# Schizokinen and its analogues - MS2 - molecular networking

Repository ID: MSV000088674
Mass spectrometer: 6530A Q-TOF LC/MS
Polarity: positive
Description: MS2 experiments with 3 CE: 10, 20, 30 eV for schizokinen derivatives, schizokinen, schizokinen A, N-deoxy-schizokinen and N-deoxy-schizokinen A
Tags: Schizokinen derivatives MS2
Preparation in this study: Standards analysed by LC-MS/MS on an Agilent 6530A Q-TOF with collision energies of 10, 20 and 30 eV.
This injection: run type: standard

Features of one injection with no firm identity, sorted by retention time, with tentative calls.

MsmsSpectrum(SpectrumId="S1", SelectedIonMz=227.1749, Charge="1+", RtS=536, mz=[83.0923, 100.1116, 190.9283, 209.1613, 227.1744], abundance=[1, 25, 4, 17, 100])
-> The ion is C12H23N2O2+. This scan alone may not settle the call. Estimated probability 0.97.
Peak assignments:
m/z 100.1116 C6H14N+ loss of C6H9NO2
m/z 227.1744 C12H23N2O2+ (precursor)
Chance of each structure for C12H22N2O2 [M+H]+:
1,8-diazacyclotetradecane-2,7-dione, O=C1CCCCC(=O)NCCCCCCN1, p=0.42
other, p=0.58

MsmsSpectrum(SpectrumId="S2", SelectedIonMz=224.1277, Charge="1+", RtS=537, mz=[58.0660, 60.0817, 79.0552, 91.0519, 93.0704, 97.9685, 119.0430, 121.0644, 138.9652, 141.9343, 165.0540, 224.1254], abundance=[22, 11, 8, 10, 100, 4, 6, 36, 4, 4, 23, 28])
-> Ion formula probably C12H18NO3+. The call may need more than this one scan. Estimated probability 0.84.
Peak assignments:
m/z 93.0704 C7H9+ loss of C5H9NO3
m/z 121.0644 C8H9O+ loss of C4H9NO2
m/z 165.0540 C9H9O3+ loss of C3H9N
m/z 224.1254 C12H18NO3+ (precursor)
Chance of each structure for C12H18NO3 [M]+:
tyrosine betaine, C[N+](C)(C)C(Cc1ccc(O)cc1)C(=O)O, p=0.07
C[N+](C)(C)CC(OC(=O)O)c1ccccc1 (in silico), p=0.03
other, p=0.90

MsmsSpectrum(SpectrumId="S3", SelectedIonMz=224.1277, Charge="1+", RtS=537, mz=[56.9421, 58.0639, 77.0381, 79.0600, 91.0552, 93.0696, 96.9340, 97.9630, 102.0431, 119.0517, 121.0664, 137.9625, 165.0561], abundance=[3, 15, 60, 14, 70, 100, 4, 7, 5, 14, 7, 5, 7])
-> The ion is C12H18NO3+. This scan alone may not settle the call. Estimated probability 0.98.
Peak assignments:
m/z 58.0639 C3H8N+ loss of C9H10O3
m/z 77.0381 C6H5+ loss of C6H13NO3
m/z 93.0696 C7H9+ loss of C5H9NO3
Chance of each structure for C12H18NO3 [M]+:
tyrosine betaine, C[N+](C)(C)C(Cc1ccc(O)cc1)C(=O)O, p=0.09
C[N+](C)(C)CC(OC(=O)O)c1ccccc1 (in silico), p=0.04
other, p=0.87

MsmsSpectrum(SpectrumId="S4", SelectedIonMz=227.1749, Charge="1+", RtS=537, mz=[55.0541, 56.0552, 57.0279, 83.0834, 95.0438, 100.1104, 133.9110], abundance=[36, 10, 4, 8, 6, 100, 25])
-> The ion is C12H23N2O2+. This scan alone may not settle the call. Much of the strong signal is not assigned to this ion.

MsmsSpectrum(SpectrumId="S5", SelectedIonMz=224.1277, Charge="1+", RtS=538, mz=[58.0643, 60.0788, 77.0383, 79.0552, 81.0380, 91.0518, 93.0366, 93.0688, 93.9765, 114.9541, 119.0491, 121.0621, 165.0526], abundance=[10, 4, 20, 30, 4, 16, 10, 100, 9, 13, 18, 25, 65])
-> Ion formula probably C12H18NO3+. The call may need more than this one scan.

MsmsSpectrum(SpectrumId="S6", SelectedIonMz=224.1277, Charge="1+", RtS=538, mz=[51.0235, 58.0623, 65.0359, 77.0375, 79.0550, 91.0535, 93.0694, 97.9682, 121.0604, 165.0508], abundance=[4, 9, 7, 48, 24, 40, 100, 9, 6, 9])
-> The ion is C12H18NO3+. This scan alone may not settle the call. Estimated probability 0.98.
Peak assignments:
m/z 77.0375 C6H5+ loss of C6H13NO3
m/z 91.0535 C7H7+ loss of C5H11NO3
m/z 93.0694 C7H9+ loss of C5H9NO3
Chance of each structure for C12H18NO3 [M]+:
tyrosine betaine, C[N+](C)(C)C(Cc1ccc(O)cc1)C(=O)O, p=0.09
C[N+](C)(C)CC(OC(=O)O)c1ccccc1 (in silico), p=0.04
other, p=0.87

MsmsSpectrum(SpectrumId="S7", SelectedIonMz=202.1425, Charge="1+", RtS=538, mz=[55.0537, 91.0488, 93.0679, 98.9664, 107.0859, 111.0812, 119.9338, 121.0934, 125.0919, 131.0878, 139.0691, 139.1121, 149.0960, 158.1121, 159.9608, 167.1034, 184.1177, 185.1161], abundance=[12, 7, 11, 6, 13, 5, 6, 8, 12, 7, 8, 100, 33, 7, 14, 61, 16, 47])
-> Ion formula probably C10H20NO3+.

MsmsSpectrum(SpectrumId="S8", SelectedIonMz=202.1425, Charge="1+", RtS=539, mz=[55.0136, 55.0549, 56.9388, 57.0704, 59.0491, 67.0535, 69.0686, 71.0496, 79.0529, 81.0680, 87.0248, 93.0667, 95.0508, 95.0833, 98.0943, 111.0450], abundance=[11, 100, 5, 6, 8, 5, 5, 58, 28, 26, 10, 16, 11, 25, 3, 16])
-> Ion formula probably C10H20NO3+. This scan alone may not settle the call. Estimated probability 0.77.
Peak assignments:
m/z 55.0549 C4H7+ loss of C6H13NO3
m/z 57.0704 C4H9+ loss of C6H11NO3
m/z 59.0491 C3H7O+ loss of C7H13NO2
m/z 67.0535 C5H7+ loss of C5H13NO3
m/z 69.0686 C5H9+ loss of C5H11NO3
m/z 71.0496 C4H7O+ loss of C6H13NO2
m/z 79.0529 C6H7+ loss of C4H13NO3

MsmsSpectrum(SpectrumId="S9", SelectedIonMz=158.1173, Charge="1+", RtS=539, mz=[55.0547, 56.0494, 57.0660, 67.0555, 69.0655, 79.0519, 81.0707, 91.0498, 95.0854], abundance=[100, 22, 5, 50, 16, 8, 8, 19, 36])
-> [M+H]+ of C8H15NO2; best candidate, uncertain: tranexamic acid, NCC1CCC(C(=O)O)CC1. Estimated probability 0.60.
Peak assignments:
m/z 55.0547 C4H7+ loss of C4H9NO2
m/z 56.0494 C3H6N+ loss of C5H10O2
m/z 95.0854 C7H11+ loss of CH5NO2
Chance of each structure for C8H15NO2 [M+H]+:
tranexamic acid, NCC1CCC(C(=O)O)CC1, p=0.60
other, p=0.40

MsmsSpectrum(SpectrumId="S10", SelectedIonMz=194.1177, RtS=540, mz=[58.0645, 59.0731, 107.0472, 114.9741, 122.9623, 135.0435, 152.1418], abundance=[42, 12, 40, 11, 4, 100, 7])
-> [M]+ of C11H16NO2; best candidate, uncertain: (4-carboxyphenyl)methyl-trimethylazanium, C[N+](C)(C)Cc1ccc(C(=O)O)cc1. Estimated probability 0.56.
Peak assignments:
m/z 58.0645 C3H8N+ loss of C8H8O2
m/z 135.0435 C8H7O2+ loss of C3H9N
Chance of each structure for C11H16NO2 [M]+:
(4-carboxyphenyl)methyl-trimethylazanium, C[N+](C)(C)Cc1ccc(C(=O)O)cc1, p=0.56
(3-carboxyphenyl)methyl-trimethylazanium, C[N+](C)(C)Cc1cccc(C(=O)O)c1, p=0.06
other, p=0.38

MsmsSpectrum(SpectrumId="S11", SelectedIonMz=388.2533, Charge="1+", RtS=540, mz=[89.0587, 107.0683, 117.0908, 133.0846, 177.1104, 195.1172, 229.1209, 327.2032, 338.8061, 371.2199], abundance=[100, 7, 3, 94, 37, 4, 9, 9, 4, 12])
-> [M+NH4]+ of C16H34O9, probably Octaethylene glycol, OCCOCCOCCOCCOCCOCCOCCOCCO. Estimated probability 0.88.
Peak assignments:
m/z 89.0587 C4H9O2+
m/z 133.0846 C6H13O3+
m/z 177.1104 C8H17O4+
Chance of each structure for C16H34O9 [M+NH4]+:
Octaethylene glycol, OCCOCCOCCOCCOCCOCCOCCOCCO, p=0.88
other, p=0.12

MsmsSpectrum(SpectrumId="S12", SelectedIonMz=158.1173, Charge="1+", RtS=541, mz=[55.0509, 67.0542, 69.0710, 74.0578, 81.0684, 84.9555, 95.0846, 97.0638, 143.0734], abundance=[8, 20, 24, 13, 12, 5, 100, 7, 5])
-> The ion is C8H16NO2+. This scan alone may not settle the call. Estimated probability 0.98.
Peak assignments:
m/z 67.0542 C5H7+ loss of C3H9NO2
m/z 95.0846 C7H11+ loss of CH5NO2
m/z 97.0638 C6H9O+ loss of C2H7NO

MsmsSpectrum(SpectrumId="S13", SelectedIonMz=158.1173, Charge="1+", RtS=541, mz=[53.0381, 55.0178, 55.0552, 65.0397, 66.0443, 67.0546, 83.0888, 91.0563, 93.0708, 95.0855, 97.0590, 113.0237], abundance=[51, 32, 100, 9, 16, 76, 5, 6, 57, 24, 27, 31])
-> The ion is C8H16NO2+.

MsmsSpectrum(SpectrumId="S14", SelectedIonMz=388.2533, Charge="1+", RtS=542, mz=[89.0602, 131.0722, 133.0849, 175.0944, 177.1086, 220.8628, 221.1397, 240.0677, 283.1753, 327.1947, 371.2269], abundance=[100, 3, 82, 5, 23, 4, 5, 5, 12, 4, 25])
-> Ion formula probably C16H38NO9+. The call may need more than this one scan. Estimated probability 0.61.
Peak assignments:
m/z 89.0602 C4H9O2+
m/z 133.0849 C6H13O3+
m/z 283.1753 C15H25NO4+•
m/z 371.2269 C16H35O9+ loss of NH3
Chance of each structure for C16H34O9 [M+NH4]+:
Octaethylene glycol, OCCOCCOCCOCCOCCOCCOCCOCCO, p=0.29
other, p=0.71

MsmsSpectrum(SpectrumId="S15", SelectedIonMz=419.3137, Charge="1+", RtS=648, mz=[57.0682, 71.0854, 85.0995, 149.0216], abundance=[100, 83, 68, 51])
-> The ion is C26H43O4+. This scan alone may not settle the call. Much of the strong signal is not assigned to this ion.

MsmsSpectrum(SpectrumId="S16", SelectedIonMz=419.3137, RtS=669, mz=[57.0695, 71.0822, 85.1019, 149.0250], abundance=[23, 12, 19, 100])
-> The ion is C26H43O4+. This scan alone may not settle the call. Much of the strong signal is not assigned to this ion.

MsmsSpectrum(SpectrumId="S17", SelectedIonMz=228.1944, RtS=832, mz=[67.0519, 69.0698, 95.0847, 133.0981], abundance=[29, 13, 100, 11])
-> Ion formula probably C13H26NO2+. Estimated probability 0.62.
Peak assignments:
m/z 69.0698 C5H9+ loss of C8H17NO2
m/z 95.0847 C7H11+ loss of C6H15NO2

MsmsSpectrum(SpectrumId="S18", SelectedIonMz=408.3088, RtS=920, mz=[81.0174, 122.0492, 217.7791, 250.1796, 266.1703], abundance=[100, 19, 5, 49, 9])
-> Ion formula probably C24H42NO4+. Estimated probability 0.54.
Peak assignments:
m/z 81.0174 CH5O4+
m/z 250.1796 C15H24NO2+ loss of C9H18O2
Chance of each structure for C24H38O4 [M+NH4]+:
Dioctyl Phthalate, CCCCCCCCOC(=O)c1ccccc1C(=O)OCCCCCCCC, p=0.11
other, p=0.89

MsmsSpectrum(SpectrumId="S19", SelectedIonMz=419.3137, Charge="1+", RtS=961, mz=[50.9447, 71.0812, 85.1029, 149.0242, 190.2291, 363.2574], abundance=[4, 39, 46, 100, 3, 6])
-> Ion formula probably C26H43O4+. This scan alone may not settle the call.

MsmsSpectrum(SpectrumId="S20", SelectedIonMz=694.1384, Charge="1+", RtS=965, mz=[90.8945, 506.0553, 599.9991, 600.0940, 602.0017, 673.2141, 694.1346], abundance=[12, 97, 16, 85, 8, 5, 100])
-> Candidate ion formulas, none certain: C33H28NO16+ 0.41. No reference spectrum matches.

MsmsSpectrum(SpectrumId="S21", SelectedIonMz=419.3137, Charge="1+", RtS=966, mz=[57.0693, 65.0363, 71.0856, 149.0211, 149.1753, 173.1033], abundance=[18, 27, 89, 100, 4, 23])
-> The ion is C26H43O4+. This scan alone may not settle the call. Much of the strong signal is not assigned to this ion.

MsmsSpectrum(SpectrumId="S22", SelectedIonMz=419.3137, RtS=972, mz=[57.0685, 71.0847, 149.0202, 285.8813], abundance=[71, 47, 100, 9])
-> The ion is C26H43O4+. This scan alone may not settle the call.

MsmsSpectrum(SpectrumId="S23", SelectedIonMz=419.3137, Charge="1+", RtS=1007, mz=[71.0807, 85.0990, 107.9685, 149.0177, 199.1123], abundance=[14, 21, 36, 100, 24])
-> Likely formula C26H42O4 ([M+H]+, ion C26H43O4+). Much of the strong signal is not assigned to this ion.

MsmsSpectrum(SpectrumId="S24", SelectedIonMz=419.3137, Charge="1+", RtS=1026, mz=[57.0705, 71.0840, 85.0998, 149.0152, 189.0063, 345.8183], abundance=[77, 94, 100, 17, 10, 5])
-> [M+H]+ of C26H42O4; a weak lead is Diisononyl phthalate, CC(C)CCCCCCOC(=O)c1ccccc1C(=O)OCCCCCCC(C)C or something close to it. This scan alone may not settle the call. Estimated probability 0.63.
Peak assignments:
m/z 57.0705 C4H9+
m/z 85.0998 C6H13+
Chance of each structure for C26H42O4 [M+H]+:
Diisononyl phthalate, CC(C)CCCCCCOC(=O)c1ccccc1C(=O)OCCCCCCC(C)C, p=0.30
Bis(3,5,5-trimethylhexyl) phthalate, CC(CCOC(=O)c1ccccc1C(=O)OCCC(C)CC(C)(C)C)CC(C)(C)C, p=0.06
bis(2,4-dimethylheptyl) benzene-1,2-dicarboxylate, CCCC(C)CC(C)COC(=O)c1ccccc1C(=O)OCC(C)CC(C)CCC, p=0.03
Dinonyl phthalate, CCCCCCCCCOC(=O)c1ccccc1C(=O)OCCCCCCCCC, p=0.03
other, p=0.58

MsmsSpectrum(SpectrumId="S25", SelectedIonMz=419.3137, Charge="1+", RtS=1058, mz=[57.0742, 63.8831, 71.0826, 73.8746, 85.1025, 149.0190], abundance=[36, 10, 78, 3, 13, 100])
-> The ion is C26H43O4+. This scan alone may not settle the call. Much of the strong signal is not assigned to this ion.
